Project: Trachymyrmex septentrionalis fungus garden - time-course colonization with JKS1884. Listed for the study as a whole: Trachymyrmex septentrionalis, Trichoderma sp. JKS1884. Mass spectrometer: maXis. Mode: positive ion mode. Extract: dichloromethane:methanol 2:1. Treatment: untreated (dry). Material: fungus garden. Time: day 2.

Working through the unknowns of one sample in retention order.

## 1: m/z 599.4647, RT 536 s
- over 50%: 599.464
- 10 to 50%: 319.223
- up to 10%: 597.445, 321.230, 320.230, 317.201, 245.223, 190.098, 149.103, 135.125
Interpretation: Ion formula probably C36H64NaO5+. This scan alone may not settle the call.

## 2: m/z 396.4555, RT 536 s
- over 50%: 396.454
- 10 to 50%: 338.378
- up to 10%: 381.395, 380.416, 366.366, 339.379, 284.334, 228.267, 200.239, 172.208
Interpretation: Fragments with one fitting formula: 172.208 C11H26N+. No formula scored well. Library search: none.

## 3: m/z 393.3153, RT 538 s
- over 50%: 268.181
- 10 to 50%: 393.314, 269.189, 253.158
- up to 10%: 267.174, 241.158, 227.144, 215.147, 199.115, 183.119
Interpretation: Ion formula probably C28H41O+. This scan alone may not settle the call.

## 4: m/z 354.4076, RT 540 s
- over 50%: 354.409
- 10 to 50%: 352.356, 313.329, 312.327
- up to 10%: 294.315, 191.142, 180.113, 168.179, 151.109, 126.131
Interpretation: Ion formula probably C24H52N+.

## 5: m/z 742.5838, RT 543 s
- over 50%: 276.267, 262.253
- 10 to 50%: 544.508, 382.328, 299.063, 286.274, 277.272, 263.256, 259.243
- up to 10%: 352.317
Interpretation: The ion is C42H80NO9+.

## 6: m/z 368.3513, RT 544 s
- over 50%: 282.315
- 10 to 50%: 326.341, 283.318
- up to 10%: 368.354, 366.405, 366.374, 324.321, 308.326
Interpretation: The ion is C23H46NO2+. This scan alone may not settle the call.

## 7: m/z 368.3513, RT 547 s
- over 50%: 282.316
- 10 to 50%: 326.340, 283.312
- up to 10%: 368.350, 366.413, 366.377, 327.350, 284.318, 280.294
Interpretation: Ion formula probably C23H46NO2+. This scan alone may not settle the call. Estimated probability 0.82.
Annotated peaks: 368.350: precursor | 282.316: C19H40N+ loss of C4H6O2

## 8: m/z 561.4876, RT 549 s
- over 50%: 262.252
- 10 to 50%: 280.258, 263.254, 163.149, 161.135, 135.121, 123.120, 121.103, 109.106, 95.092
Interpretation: Ion formula probably C36H65O4+. The call may need more than this one scan. Some main peaks are unassigned, so the spectrum may be mixed.

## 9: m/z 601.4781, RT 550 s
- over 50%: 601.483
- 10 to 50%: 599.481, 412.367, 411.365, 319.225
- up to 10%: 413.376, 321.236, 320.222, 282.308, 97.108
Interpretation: Ion formula probably C36H66NaO5+. This scan alone may not settle the call.

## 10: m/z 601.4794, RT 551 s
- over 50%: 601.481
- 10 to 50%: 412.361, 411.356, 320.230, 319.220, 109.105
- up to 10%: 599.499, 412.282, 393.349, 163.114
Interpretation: Ion formula probably C36H66NaO5+. This scan alone may not settle the call.

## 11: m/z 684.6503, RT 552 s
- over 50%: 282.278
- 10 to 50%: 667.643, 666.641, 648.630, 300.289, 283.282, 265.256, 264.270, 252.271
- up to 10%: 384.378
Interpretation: The ion is C42H86NO5+. Estimated probability 1.00.
Annotated peaks: 666.641: C42H84NO4+ loss of H2O | 648.630: C42H82NO3+ loss of 2 H2O | 300.289: C18H38NO2+ | 265.256: C18H33O+ | 264.270: C18H34N+ | 252.271: C17H34N+

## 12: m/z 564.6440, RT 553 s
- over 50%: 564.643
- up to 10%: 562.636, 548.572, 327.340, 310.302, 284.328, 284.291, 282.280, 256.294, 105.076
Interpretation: Ion formula probably C39H82N+.

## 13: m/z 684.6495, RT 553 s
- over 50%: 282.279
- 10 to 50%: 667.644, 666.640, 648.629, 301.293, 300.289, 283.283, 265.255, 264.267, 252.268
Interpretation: Tentatively the lipid Cer 42:0;O4 (C42H85NO5, [M+H]+). Estimated probability 0.53.
Annotated peaks: 666.640: C42H84NO4+ loss of H2O | 648.629: C42H82NO3+ loss of 2 H2O | 282.279: C18H36NO+ | 265.255: C18H33O+ | 252.268: C17H34N+

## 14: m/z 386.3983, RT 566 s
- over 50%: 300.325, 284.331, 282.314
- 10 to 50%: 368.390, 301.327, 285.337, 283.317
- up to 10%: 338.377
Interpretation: Ion formula probably C24H52NO2+. This ion alone may not settle the call.

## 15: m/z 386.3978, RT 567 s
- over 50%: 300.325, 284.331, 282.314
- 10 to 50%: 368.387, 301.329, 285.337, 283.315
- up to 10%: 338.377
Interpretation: Ion formula probably C24H52NO2+. This ion alone may not settle the call.

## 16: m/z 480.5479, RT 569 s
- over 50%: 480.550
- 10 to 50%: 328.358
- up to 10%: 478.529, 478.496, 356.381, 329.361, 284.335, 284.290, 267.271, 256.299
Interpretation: Ion formula probably C33H70N+.

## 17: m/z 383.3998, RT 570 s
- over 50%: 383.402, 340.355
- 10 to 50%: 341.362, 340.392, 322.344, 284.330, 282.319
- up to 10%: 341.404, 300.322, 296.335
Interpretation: Ion formula probably C24H51N2O+. This scan alone may not settle the call.

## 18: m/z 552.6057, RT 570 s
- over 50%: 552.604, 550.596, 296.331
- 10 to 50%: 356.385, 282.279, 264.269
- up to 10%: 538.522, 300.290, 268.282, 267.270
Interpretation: Tentative formulas, best first: C37H78NO+ 0.64. Top candidate: [M+H]+ of C37H77NO. Assuming C37H78NO+: fragment formulas: 296.331 C20H42N+, 267.270 C18H35O+. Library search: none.

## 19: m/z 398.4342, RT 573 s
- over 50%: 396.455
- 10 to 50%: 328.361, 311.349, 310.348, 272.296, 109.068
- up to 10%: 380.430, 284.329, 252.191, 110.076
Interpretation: Ion formula probably C26H56NO+.

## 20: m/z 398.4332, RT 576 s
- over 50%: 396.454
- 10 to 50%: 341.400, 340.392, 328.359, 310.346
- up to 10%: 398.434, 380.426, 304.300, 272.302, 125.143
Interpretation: Ion formula probably C26H56NO+. This scan alone may not settle the call.

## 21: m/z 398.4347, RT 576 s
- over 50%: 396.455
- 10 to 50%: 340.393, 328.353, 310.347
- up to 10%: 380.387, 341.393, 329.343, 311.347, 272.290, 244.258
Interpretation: Ion formula probably C26H56NO+. Some main peaks are unassigned, so the spectrum may be mixed.

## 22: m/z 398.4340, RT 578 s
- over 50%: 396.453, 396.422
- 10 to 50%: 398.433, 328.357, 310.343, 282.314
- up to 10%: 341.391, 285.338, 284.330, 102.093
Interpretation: Ion formula probably C26H56NO+. This scan alone may not settle the call.

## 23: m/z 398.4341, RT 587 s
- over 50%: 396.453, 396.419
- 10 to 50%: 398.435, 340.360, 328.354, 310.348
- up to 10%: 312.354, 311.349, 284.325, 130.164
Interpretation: Ion formula probably C26H56NO+. This scan alone may not settle the call.

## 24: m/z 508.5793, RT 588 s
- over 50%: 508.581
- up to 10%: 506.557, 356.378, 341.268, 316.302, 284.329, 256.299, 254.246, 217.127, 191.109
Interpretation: Ion formula probably C35H74N+.

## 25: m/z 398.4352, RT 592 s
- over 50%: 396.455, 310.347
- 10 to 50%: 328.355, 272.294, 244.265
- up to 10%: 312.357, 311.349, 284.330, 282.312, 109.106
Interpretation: Ion formula probably C26H56NO+.

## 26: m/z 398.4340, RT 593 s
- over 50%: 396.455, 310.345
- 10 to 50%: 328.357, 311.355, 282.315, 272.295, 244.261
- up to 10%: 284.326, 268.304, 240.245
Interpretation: Ion formula probably C26H56NO+.

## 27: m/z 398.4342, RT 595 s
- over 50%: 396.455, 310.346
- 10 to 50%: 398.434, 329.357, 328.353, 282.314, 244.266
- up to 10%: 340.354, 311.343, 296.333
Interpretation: Ion formula probably C26H56NO+. This scan alone may not settle the call.

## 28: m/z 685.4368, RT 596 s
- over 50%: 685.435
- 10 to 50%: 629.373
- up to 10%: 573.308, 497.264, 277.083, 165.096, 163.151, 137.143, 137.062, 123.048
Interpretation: Ion formula probably C42H63NaO4P+. This ion alone may not settle the call.

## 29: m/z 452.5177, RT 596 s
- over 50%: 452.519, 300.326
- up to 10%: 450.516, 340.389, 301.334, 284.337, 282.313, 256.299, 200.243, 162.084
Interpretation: Ion formula probably C31H66N+. This scan alone may not settle the call.

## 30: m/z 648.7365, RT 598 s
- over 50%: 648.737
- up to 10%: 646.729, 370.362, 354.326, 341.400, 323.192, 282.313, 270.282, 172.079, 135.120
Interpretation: Ion formula probably C45H94N+. This scan alone may not settle the call.
